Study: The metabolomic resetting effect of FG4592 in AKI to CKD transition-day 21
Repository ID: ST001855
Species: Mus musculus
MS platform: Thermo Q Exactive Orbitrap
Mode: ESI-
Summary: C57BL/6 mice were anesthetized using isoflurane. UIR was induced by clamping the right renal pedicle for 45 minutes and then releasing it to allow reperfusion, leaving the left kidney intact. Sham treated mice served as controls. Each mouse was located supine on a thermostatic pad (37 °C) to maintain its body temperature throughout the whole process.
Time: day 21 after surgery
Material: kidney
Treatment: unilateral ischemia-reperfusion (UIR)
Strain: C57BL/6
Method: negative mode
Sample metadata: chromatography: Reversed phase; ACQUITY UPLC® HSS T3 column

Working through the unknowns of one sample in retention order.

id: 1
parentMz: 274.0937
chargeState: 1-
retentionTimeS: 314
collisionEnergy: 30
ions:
  - [71.0123, 0.040]
  - [89.0230, 1.000, "C3H5O3-"]
  - [116.9060, 0.067]
  - [148.9485, 0.081]
  - [158.9773, 0.061]
  - [177.9020, 0.177]
  - [179.0870, 0.035]
  - [195.0115, 0.049]
  - [198.0658, 0.039]
  - [232.0833, 0.057]
  - [274.0934, 0.827, "precursor"]
Result: Ion formula C11H16NO7-; adduct and structure open. A better scan would help confirm this. Estimated probability 0.98.

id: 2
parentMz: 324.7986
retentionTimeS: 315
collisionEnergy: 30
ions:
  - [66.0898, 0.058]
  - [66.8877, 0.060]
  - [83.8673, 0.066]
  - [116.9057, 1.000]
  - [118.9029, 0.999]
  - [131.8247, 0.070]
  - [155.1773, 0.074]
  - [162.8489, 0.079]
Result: Reads as inorganic or metal-containing ion. Estimated probability 0.65.

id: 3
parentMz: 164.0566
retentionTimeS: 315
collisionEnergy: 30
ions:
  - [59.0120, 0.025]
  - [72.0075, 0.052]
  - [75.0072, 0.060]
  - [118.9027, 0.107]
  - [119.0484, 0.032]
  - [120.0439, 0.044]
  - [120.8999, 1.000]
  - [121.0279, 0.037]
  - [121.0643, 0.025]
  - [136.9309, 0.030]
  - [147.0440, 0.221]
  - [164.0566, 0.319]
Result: Tentative composition C5H10NO5-. This ion alone may not settle the call. Some main peaks are unassigned, so the spectrum may be mixed. The spectrum may be mixed.

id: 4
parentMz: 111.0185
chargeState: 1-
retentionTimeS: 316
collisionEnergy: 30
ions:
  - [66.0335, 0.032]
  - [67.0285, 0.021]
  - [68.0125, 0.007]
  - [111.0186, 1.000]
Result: Ion C4H3N2O2-, likely [M-H]- of C4H4N2O2; structure open.

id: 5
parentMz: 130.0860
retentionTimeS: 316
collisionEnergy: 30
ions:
  - [57.0328, 0.017, "C3H5O- (C3H7NO lost)"]
  - [58.0281, 0.007, "C2H4NO- (C4H8O lost)"]
  - [59.0123, 0.028, "C2H3O2- (C4H9N lost)"]
  - [71.0124, 0.028, "C3H3O2- (C3H9N lost)"]
  - [73.0280, 0.057, "C3H5O2- (C3H7N lost)"]
  - [74.9923, 0.027]
  - [75.0069, 0.020]
  - [85.0279, 0.043, "C4H5O2- (C2H7N lost)"]
  - [85.0642, 0.020, "C5H9O- (CH3NO lost)"]
  - [86.0595, 0.020, "C4H8NO- (C2H4O lost)"]
  - [87.0436, 0.041, "C4H7O2- (C2H5N lost)"]
  - [88.0389, 0.139, "C3H6NO2- (C3H6 lost)"]
  - [101.0228, 0.021]
  - [102.9874, 0.140]
  - [112.0389, 0.015]
  - [113.0232, 0.017]
  - [130.0862, 1.000, "precursor"]
Result: Ion C6H12NO2-, likely [M-H]- of C6H13NO2; structure open. Estimated probability 0.86.

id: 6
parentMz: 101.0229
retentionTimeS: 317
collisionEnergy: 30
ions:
  - [55.0174, 0.021]
  - [57.0330, 1.000, "C3H5O- (CO2 lost)"]
  - [58.0044, 0.049]
  - [59.0123, 0.260, "C2H3O2- (C2H2O lost)"]
  - [71.0123, 0.260, "C3H3O2- (CH2O lost)"]
  - [72.9914, 0.025]
  - [73.0279, 0.465, "C3H5O2- (CO lost)"]
  - [101.0229, 0.727, "precursor"]
Result: Ion formula C4H5O3-; adduct and structure open. A better scan would help confirm this. Estimated probability 0.98.

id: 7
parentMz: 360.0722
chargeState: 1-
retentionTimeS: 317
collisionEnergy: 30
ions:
  - [78.9573, 0.046, "O3P- metaphosphate"]
  - [110.9838, 0.253]
  - [134.0459, 1.000]
  - [152.9944, 0.068]
  - [225.0164, 0.037]
  - [360.0724, 0.168]
Result: [M-H]- of C11H16N5O7P, probably COP(=O)(O)OCC1OC(n2cnc3c(N)ncnc32)C(O)C1O. Class: Purine nucleotides. Estimated probability 0.72.
Candidates for C11H16N5O7P [M-H]-, with the chance of each: COP(=O)(O)OCC1OC(n2cnc3c(N)ncnc32)C(O)C1O, p=0.72 | COP(=O)(O)OC1C(CO)OC(n2cnc3c(N)ncnc32)C1O, p=0.03 | none of these, p=0.25

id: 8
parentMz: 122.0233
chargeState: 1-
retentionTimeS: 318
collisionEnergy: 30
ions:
  - [66.0333, 0.027, "C4H4N- (C2O2 lost)"]
  - [94.0284, 0.429, "C5H4NO- (CO lost)"]
  - [95.0123, 0.047, "C5H3O2- (HCN lost)"]
  - [122.0235, 1.000, "precursor"]
Result: Ion C6H4NO2-, likely [M-H]- of C6H5NO2; structure open. Estimated probability 0.89.

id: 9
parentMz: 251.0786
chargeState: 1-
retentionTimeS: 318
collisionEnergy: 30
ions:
  - [135.0300, 1.000, "C5H3N4O- from *n1cnc2c(=O)[nH]cnc21"]
  - [136.0328, 0.022]
  - [161.0461, 0.077, "C7H5N4O- (C3H6O3 lost)"]
  - [251.0786, 0.776, "precursor"]
Result: [M-H]- of C10H12N4O4, probably Deoxyinosine, O=c1[nH]cnc2c1ncn2C1CC(O)C(CO)O1. Class: Purine nucleosides. Estimated probability 0.77.
Candidates for C10H12N4O4 [M-H]-, with the chance of each: Deoxyinosine, O=c1[nH]cnc2c1ncn2C1CC(O)C(CO)O1, p=0.77 | none of these, p=0.23

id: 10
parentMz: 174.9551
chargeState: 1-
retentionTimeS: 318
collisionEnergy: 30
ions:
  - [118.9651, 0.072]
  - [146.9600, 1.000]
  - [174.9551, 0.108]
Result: Likely calcium adduct ion: CaC3H3O6-. Estimated probability 0.89.

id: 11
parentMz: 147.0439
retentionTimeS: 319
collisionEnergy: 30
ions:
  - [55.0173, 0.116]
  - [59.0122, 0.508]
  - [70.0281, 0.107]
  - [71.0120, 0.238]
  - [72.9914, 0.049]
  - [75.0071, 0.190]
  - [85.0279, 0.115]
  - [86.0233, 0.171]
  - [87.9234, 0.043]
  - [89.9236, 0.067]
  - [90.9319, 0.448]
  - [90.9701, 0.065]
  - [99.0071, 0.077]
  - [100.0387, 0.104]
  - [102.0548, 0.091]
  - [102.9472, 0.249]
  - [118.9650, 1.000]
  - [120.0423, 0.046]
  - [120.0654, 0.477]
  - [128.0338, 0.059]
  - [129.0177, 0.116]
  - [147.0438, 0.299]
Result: Low-mass fragments fit 70.0281 C3H4NO-, 55.0173 C3H3O-. The spectrum may be mixed.

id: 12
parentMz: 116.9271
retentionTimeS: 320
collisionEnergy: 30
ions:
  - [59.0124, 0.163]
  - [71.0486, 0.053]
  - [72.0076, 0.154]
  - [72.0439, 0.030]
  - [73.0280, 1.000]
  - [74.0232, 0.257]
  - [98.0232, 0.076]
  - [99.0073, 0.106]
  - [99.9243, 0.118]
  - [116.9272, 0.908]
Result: No annotation. The spectrum may be mixed.

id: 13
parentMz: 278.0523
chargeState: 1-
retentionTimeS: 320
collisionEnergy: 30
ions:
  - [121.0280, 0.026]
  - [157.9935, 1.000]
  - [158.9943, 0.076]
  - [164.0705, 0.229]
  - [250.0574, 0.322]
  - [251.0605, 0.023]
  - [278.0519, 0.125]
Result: Neutral losses: CO to 250.0574. Tentative formulas, best first: C10H16NO4S2-, score 0.22.

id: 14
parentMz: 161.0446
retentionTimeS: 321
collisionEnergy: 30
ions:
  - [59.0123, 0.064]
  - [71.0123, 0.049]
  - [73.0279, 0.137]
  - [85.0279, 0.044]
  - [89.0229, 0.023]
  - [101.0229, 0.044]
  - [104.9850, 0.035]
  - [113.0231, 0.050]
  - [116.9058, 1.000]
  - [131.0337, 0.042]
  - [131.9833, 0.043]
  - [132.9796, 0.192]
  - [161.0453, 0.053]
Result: Tentative composition C6H9O5-. Some main peaks are unassigned, so the spectrum may be mixed. The spectrum may be mixed.

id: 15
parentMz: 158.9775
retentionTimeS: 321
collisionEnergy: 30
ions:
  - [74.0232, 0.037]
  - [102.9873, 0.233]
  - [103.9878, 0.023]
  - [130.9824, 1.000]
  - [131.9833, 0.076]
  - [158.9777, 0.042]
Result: Likely magnesium adduct ion: MgC3H3O6-. Estimated probability 0.86.

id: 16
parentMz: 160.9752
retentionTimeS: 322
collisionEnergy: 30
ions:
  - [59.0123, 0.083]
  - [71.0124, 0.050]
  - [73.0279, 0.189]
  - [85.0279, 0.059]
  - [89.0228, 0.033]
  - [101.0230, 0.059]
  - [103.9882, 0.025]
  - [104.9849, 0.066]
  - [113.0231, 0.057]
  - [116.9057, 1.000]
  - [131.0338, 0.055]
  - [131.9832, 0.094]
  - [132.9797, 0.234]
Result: Unknown. The spectrum may be mixed.

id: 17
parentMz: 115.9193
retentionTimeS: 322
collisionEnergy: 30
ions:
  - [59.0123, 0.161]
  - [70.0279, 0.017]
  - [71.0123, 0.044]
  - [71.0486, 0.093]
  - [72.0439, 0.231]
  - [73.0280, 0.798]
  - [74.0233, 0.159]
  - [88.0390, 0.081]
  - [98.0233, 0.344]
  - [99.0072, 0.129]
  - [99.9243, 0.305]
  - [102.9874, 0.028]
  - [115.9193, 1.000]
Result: No confident match or formula. The spectrum may be mixed.

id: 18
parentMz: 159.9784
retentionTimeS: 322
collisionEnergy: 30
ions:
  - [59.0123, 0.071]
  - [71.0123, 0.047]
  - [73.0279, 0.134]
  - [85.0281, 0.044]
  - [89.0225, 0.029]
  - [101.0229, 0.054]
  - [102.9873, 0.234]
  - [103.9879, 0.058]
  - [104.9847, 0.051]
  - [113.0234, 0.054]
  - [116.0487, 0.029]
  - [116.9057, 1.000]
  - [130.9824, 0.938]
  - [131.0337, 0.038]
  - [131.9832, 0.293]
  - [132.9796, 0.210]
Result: Low-mass fragments fit 59.0123 C2H3O2-.

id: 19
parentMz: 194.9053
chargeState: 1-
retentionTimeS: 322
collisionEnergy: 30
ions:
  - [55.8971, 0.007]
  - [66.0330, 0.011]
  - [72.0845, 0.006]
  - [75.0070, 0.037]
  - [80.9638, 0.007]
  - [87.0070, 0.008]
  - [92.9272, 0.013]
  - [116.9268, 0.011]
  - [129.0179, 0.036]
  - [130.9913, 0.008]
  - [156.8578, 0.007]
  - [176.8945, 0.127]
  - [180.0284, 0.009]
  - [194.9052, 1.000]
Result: Reads as inorganic or metal-containing ion. Estimated probability 0.80.

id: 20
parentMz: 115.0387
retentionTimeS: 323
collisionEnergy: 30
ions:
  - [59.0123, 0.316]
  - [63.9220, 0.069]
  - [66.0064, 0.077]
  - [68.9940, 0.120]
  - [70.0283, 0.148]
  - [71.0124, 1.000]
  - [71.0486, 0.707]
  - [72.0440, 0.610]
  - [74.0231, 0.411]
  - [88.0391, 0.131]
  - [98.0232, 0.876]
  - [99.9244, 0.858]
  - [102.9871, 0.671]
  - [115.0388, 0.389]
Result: Neutral losses: CO2 to 71.0486. Low-mass fragments fit 74.0231 C2H4NO2-, 71.0124 C3H3O2-, 70.0283 C3H4NO-, 59.0123 C2H3O2-. Possible markers: 74.0231 (glycinate).

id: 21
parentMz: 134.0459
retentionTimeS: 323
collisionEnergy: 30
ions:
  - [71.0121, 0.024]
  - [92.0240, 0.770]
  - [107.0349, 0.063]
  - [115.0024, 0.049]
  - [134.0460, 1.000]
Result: No confident match or formula.

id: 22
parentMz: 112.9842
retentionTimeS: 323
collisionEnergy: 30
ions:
  - [57.0328, 0.024]
  - [68.9942, 1.000, "CF3- (CO2 lost)"]
  - [69.0330, 0.050]
  - [85.0281, 0.049]
  - [112.9842, 0.050, "precursor"]
Result: [M-H]- of C2HF3O2, probably Trifluoroacetic acid, O=C(O)C(F)(F)F. Class: Carboxylic acids and derivatives. Estimated probability 0.82.
Candidates for C2HF3O2 [M-H]-, with the chance of each: Trifluoroacetic acid, O=C(O)C(F)(F)F, p=0.82 | none of these, p=0.18
